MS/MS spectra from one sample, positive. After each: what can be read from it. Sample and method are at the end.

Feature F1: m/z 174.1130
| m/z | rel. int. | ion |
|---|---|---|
| 86.0972 | 999 | C5H12N+ |
| 128.1075 | 180 | C7H14NO+ |
| 132.1023 | 253 | C6H14NO2+ |
Tentatively N-acetyl-l-leucine, CC(=O)NC(CC(C)C)C(=O)O or a related isomer (C8H15NO3, [M+H]+). Class: Carboxylic acids and derivatives. RT 243 s.
Structure candidates for C8H15NO3 [M+H]+, most likely first: N-acetyl-l-leucine, CC(=O)NC(CC(C)C)C(=O)O: 0.63 | N-Acetyl-allo-isoleucine, CCC(C)C(NC(C)=O)C(=O)O: 0.06 | N-acetyl-d-norleucine, CCCCC(NC(C)=O)C(=O)O: 0.06 | none of these: 0.25

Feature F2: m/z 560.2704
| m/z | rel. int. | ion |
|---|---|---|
| 70.0661 | 999 | C4H8N+ |
| 72.0817 | 29 |  |
| 86.0973 | 111 | C5H12N+ |
| 120.0814 | 336 | C8H10N+ |
| 141.1027 | 356 | C7H13N2O+ |
| 148.0608 | 33 |  |
| 169.0977 | 309 | C8H13N2O2+ |
| 203.1031 | 28 |  |
| 217.1349 | 65 | C13H17N2O+ |
| 243.1345 | 20 |  |
| 245.1135 | 776 | C10H17N2O5+ |
| 300.1564 | 29 |  |
| 316.1667 | 54 | C17H22N3O3+ |
| 392.1832 | 46 | C19H26N3O6+ |
Likely CC(N)C(=O)N1CCCC1C(=O)NC(Cc1ccccc1)C(=O)N1CCCC1C(=O)NC(CCC(=O)O)C(=O)O or a close isomer (C27H37N5O8, [M+H]+). Class: Polypeptides. RT 244 s.
Structure candidates for C27H37N5O8 [M+H]+, most likely first: CC(N)C(=O)N1CCCC1C(=O)NC(Cc1ccccc1)C(=O)N1CCCC1C(=O)NC(CCC(=O)O)C(=O)O: 0.77 | none of these: 0.23

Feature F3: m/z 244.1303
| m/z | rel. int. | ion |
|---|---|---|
| 70.0661 | 999 | C4H8N+ |
| 84.0452 | 31 |  |
| 115.0872 | 23 |  |
| 130.0504 | 203 | C5H8NO3+ |
| 147.0769 | 466 | C5H11N2O3+ |
| 227.1033 | 73 | C10H15N2O4+ |
| 244.1300 | 382 | C10H18N3O4+ (precursor) |
Likely Pro-Gln, NC(=O)CCC(NC(=O)C1CCCN1)C(=O)O or a close isomer (C10H17N3O4, [M+H]+). Class: Carboxylic acids and derivatives. RT 249 s.
Structure candidates for C10H17N3O4 [M+H]+, most likely first: Pro-Gln, NC(=O)CCC(NC(=O)C1CCCN1)C(=O)O: 0.84 | none of these: 0.16

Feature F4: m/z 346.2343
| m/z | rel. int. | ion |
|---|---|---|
| 56.0504 | 23 |  |
| 70.0660 | 39 |  |
| 72.0817 | 50 | C4H10N+ |
| 74.0609 | 250 | C3H8NO+ |
| 86.0972 | 999 | C5H12N+ |
| 87.1004 | 26 |  |
| 125.1078 | 62 | C7H13N2+ |
| 132.1024 | 110 | C6H14NO2+ |
| 142.1231 | 254 | C8H16NO+ |
| 152.1075 | 118 | C9H14NO+ |
| 169.1341 | 85 | C9H17N2O+ |
| 185.1654 | 22 |  |
| 187.1447 | 494 | C9H19N2O2+ |
| 197.1290 | 81 | C10H17N2O2+ |
| 199.1810 | 40 | C11H23N2O+ |
| 215.1397 | 418 | C10H19N2O3+ |
| 233.1503 | 283 | C10H21N2O4+ |
| 243.1344 | 46 | C11H19N2O4+ |
| 328.2238 | 54 | C16H30N3O4+ |
Tentatively Thr-Leu-Ile, CCC(C)C(NC(=O)C(CC(C)C)NC(=O)C(N)C(C)O)C(=O)O or a related isomer (C16H31N3O5, [M+H]+). Class: Polypeptides. RT 245 s.
Structure candidates for C16H31N3O5 [M+H]+, most likely first: Thr-Ile-Ile, CCC(C)C(NC(=O)C(NC(=O)C(N)C(C)O)C(C)CC)C(=O)O: 0.13 | Thr-Ile-Leu, CCC(C)C(NC(=O)C(N)C(C)O)C(=O)NC(CC(C)C)C(=O)O: 0.07 | Thr-Leu-Ile, CCC(C)C(NC(=O)C(CC(C)C)NC(=O)C(N)C(C)O)C(=O)O: 0.05 | none of these: 0.75

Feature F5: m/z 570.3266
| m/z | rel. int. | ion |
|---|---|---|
| 70.0660 | 999 | C4H8N+ |
| 72.0817 | 103 | C4H10N+ |
| 86.0973 | 596 | C5H12N+ |
| 127.0871 | 297 | C6H11N2O+ |
| 129.1028 | 50 | C6H13N2O+ |
| 143.1184 | 250 | C7H15N2O+ |
| 147.0767 | 52 | C5H11N2O3+ |
| 155.0820 | 663 | C7H11N2O2+ |
| 171.1131 | 117 | C8H15N2O2+ |
| 172.1086 | 88 | C7H14N3O2+ |
| 183.1500 | 49 | C10H19N2O+ |
| 189.1240 | 67 | C8H17N2O3+ |
| 195.1498 | 58 | C11H19N2O+ |
| 211.1807 | 51 | C12H23N2O+ |
| 212.1036 | 303 | C9H14N3O3+ |
| 228.1349 | 131 | C10H18N3O3+ |
| 229.1303 | 57 | C9H17N4O3+ |
| 240.1709 | 47 | C12H22N3O2+ |
| 244.1299 | 397 | C10H18N3O4+ |
| 268.1666 | 72 | C13H22N3O3+ |
| 279.1826 | 74 | C14H23N4O2+ |
| 297.1931 | 269 |  |
| 325.1880 | 120 |  |
| 343.1984 | 232 | C15H27N4O5+ |
| 382.2097 | 69 | C17H28N5O5+ |
| 400.2204 | 91 | C17H30N5O6+ |
| 467.2996 | 45 | C22H39N6O5+ |
| 495.2943 | 59 | C23H39N6O6+ |
Best ion formula, uncertain: C25H44N7O8+. RT 247 s.

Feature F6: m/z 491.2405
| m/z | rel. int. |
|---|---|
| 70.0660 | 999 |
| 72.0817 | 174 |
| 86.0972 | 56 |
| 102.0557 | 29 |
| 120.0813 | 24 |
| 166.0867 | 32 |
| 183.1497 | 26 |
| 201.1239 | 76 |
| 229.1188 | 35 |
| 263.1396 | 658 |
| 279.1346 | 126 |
Small ions: 86.0972 C5H12N+, 72.0817 C4H10N+. No confident formula. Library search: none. RT 247 s.

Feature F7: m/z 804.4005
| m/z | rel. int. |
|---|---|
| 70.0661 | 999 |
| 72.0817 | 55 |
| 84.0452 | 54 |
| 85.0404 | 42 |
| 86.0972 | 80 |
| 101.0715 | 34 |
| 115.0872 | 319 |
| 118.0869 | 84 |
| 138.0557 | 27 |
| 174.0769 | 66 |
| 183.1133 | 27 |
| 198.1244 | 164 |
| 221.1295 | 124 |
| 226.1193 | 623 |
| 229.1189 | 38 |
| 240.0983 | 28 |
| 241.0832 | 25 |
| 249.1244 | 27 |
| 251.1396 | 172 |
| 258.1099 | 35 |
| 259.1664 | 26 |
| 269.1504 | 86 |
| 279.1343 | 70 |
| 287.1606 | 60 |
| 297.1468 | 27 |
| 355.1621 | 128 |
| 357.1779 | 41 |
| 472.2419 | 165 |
Small ions: 174.0769 C7H12NO4+, 118.0869 C5H12NO2+, 115.0872 C5H11N2O+, 86.0972 C5H12N+, 84.0452 C4H6NO+. No confident formula. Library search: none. RT 246 s.

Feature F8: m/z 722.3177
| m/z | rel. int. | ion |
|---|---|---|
| 56.0504 | 65 | C3H6N+ |
| 70.0661 | 999 | C4H8N+ |
| 72.0816 | 62 | C4H10N+ |
| 84.0455 | 92 | C4H6NO+ |
| 86.0608 | 65 | C4H8NO+ |
| 86.0975 | 114 | C5H12N+ |
| 98.0608 | 57 | C5H8NO+ |
| 101.0718 | 80 | C4H9N2O+ |
| 110.0719 | 58 | C5H8N3+ |
| 115.0873 | 96 | C5H11N2O+ |
| 120.0813 | 58 | C8H10N+ |
| 126.0554 | 109 | C6H8NO2+ |
| 127.0874 | 55 | C6H11N2O+ |
| 129.1030 | 57 | C6H13N2O+ |
| 171.0777 | 55 | C7H11N2O3+ |
| 187.1075 | 61 |  |
| 195.1139 | 111 | C10H15N2O2+ |
| 198.1243 | 56 | C9H16N3O2+ |
| 203.1186 | 80 | C12H15N2O+ |
| 216.0987 | 105 | C8H14N3O4+ |
| 217.0823 | 98 | C8H13N2O5+ |
| 226.1198 | 189 | C10H16N3O3+ |
| 234.1095 | 60 | C8H16N3O5+ |
| 244.1304 | 67 | C10H18N3O4+ |
| 267.1169 | 116 |  |
| 328.1665 | 82 |  |
| 331.1617 | 159 |  |
| 428.2154 | 510 | C18H30N5O7+ |
Ion C32H48N7O10S+, likely [M+H]+ of C32H47N7O10S; structure open. This scan alone may not settle the call. RT 249 s.
Structure candidates for C32H47N7O10S [M+H]+, most likely first: CS(=O)CCC(N)C(=O)NC(Cc1ccccc1)C(=O)N1CCCC1C(=O)N1CCCC1C(=O)NC(CCC(N)=O)C(=O)NC(CO)C(=O)O (in silico): 0.14 | none of these: 0.86

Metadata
Organism or sample type: Akkermansia muciniphila
Mass spectrometer: Q Exactive
Time: 18 h
Treatment: chemical mixture added
Method: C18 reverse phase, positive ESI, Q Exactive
Extract: methanol-water 4:1
Strain: ATCC BAA-835
Title: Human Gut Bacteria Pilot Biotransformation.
